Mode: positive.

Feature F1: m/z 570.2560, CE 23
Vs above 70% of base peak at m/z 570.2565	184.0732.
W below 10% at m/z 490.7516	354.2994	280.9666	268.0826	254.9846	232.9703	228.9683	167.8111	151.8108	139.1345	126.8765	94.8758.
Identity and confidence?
Unassigned. The spectrum may be mixed. RT = 4.0 min

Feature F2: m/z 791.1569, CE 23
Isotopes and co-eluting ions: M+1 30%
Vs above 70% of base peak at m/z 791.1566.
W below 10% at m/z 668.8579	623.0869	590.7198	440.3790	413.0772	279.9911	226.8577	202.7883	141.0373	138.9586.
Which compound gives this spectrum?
Best ion formula, uncertain: C40H32NaO16+. Another ion of the same compound would help confirm this. RT = 3.9 min

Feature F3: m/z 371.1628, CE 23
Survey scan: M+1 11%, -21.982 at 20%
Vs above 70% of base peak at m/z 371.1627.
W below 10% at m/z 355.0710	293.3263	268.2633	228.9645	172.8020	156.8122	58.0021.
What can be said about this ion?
Reads as siloxane background ion. This scan alone may not settle the call. RT = 4.0 min

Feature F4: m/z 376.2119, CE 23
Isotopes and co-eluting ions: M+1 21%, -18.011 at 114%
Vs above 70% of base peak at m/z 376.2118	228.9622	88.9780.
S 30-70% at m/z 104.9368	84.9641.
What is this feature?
Best ion formula, uncertain: C21H30NO5+. This scan alone may not settle the call. Much of the strong signal is not assigned to this ion. RT = 3.9 min

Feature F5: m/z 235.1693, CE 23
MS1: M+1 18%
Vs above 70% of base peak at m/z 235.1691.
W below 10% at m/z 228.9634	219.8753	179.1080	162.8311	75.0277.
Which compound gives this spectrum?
Ion formula C15H23O2+; adduct and structure open. This scan alone may not settle the call. RT = 3.9 min

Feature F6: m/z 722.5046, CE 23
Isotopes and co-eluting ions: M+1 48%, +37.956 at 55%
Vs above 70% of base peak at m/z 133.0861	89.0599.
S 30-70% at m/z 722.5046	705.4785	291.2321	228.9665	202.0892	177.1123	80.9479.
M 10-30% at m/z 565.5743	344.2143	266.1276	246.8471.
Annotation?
Best ion formula, uncertain: C37H72NO12+. RT = 3.9 min.
Peak assignments: 722.5046 = precursor; 705.4785 = C37H69O12+ (loss of NH3); 344.2143 = C25H28O+•; 291.2321 = C19H31O2+; 177.1123 = C8H17O4+; 133.0861 = C6H13O3+; 89.0599 = C4H9O2+
Candidates for C37H68O12 [M+NH4]+, with the chance of each: CCCCCCCCCc1ccc(OCCOCCOCCOCCOCCOCCOCCOCCOCCOCCOCCO)cc1 (0.16); none of these (0.84)

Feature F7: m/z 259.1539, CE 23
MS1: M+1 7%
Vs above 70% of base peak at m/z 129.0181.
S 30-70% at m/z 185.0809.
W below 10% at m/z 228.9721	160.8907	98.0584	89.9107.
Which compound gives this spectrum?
Likely formula C13H22O5 ([M+H]+, ion C13H23O5+). This scan alone may not settle the call. RT = 3.9 min.
Peak assignments: 185.0809 = C9H13O4+ (loss of C4H10O); 129.0181 = C5H5O4+ (loss of C8H18O)
Candidates for C13H22O5 [M+H]+, with the chance of each: dibutyl 3-oxopentanedioate, CCCCOC(=O)CC(=O)CC(=O)OCCCC (0.07); dibutyl 2-acetylpropanedioate, CCCCOC(=O)C(C(C)=O)C(=O)OCCCC (0.04); none of these (0.89)

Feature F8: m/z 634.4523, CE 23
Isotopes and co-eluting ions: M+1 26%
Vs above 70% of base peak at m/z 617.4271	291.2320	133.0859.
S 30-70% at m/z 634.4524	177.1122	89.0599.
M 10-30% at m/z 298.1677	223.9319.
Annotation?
[M+NH4]+ of C33H60O10; best candidate, uncertain: Nonoxynol-9, CCCCCCCCCc1ccc(OCCOCCOCCOCCOCCOCCOCCOCCOCCO)cc1. Likely class: Phenol ethers. RT = 4.0 min.
Peak assignments: 634.4524 = precursor; 617.4271 = C33H61O10+ (loss of NH3); 291.2320 = C19H31O2+; 177.1122 = C8H17O4+; 133.0859 = C6H13O3+; 89.0599 = C4H9O2+
Candidates for C33H60O10 [M+NH4]+, with the chance of each: Nonoxynol-9, CCCCCCCCCc1ccc(OCCOCCOCCOCCOCCOCCOCCOCCOCCO)cc1 (0.63); CCCCCCC(C)(C)c1ccc(OCCOCCOCCOCCOCCOCCOCCOCCOCCO)cc1 (0.07); CCC(C)CCC(CC)c1ccc(OCCOCCOCCOCCOCCOCCOCCOCCOCCO)cc1 (0.06); CCC(C)CC(C)(CC)c1ccc(OCCOCCOCCOCCOCCOCCOCCOCCOCCO)cc1 (0.04); none of these (0.20)

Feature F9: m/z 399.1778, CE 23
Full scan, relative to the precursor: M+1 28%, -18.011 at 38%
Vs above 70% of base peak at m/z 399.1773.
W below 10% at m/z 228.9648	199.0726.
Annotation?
Best ion formula, uncertain: C21H28NaO6+. This scan alone may not settle the call. RT = 3.9 min

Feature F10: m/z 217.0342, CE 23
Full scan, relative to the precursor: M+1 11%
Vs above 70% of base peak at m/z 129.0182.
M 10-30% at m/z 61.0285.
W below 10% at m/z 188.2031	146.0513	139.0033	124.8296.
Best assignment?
Likely formula C8H8O7 ([M+H]+, ion C8H9O7+). Likely class: Carboxylic acids and derivatives. RT = 3.9 min.
Peak assignments: 129.0182 = C5H5O4+ (loss of C3H4O3); 61.0285 = C2H5O2+ (loss of C6H4O5)
Candidates for C8H10O8 [M+H-H2O]+, with the chance of each: Citric acid acetate, CC(=O)OC(CC(=O)O)(CC(=O)O)C(=O)O (0.10); Acetyl citrate, CC(=O)OC(=O)CC(O)(CC(=O)O)C(=O)O (0.09); 3-acetyloxycarbonyl-3-hydroxypentanedioic acid, CC(=O)OC(=O)C(O)(CC(=O)O)CC(=O)O (0.04); none of these (0.77)

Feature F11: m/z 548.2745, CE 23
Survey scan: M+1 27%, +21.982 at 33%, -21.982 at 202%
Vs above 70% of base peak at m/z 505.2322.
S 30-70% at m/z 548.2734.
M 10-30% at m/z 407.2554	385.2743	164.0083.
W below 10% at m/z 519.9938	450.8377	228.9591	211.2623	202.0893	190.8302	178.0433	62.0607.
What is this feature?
A weak lead: LPE 22:6, C27H44NO7P, [M+Na]+. RT = 4.0 min.
Peak assignments: 548.2734 = precursor; 505.2322 = C25H39NaO7P+ (loss of C2H5N); 407.2554 = C25H36NaO3+ (loss of C2H8NO4P); 385.2743 = C25H37O3+ (loss of C2H7NNaO4P); 164.0083 = C2H8NNaO4P+; 62.0607 = C2H8NO+

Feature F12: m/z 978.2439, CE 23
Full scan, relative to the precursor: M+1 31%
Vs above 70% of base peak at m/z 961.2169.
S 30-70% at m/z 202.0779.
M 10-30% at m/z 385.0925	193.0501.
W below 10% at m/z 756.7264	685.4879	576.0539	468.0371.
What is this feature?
[M+NH4]+ of C50H40O20, probably O=C1OCCOC(=O)c2ccc(cc2)C(=O)OCCOC(=O)c2ccc(cc2)C(=O)OCCOC(=O)c2ccc(cc2)C(=O)OCCOC(=O)c2ccc(cc2)C(=O)OCCOC(=O)c2ccc1cc2. RT = 3.9 min.
Peak assignments: 961.2169 = C50H41O20+ (loss of NH3); 385.0925 = C20H17O8+; 202.0779 = C16H10+•; 193.0501 = C10H9O4+
Candidates for C50H40O20 [M+NH4]+, with the chance of each: O=C1OCCOC(=O)c2ccc(cc2)C(=O)OCCOC(=O)c2ccc(cc2)C(=O)OCCOC(=O)c2ccc(cc2)C(=O)OCCOC(=O)c2ccc(cc2)C(=O)OCCOC(=O)c2ccc1cc2 (0.77); none of these (0.23)

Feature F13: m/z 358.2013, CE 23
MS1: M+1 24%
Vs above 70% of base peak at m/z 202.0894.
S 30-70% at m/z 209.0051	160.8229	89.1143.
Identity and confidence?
Best ion formula, uncertain: C21H28NO4+. RT = 4.0 min

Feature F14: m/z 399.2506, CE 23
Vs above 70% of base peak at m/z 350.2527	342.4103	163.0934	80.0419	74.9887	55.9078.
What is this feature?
Ion formula C18H40O7P+; adduct and structure open. This scan alone may not settle the call. The spectrum may be mixed. RT = 3.9 min

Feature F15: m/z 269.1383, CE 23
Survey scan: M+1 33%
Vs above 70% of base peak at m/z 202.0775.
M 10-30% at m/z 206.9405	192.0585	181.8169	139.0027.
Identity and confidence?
Best ion formula, uncertain: C14H21O5+. This scan alone may not settle the call. Much of the strong signal is not assigned to this ion. RT = 3.9 min

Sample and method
Source: Homo sapiens
Mass spectrometer: Thermo Orbitrap Exploris 240
Strain: HFF-hTERT fibroblasts
Time: 24 hours post infection
Treatment: HCMV infection (TB40/E-GFP)
Material: cultured fibroblast cells
Run details: sample source: Primary human fibroblast cells (HFF)
Project: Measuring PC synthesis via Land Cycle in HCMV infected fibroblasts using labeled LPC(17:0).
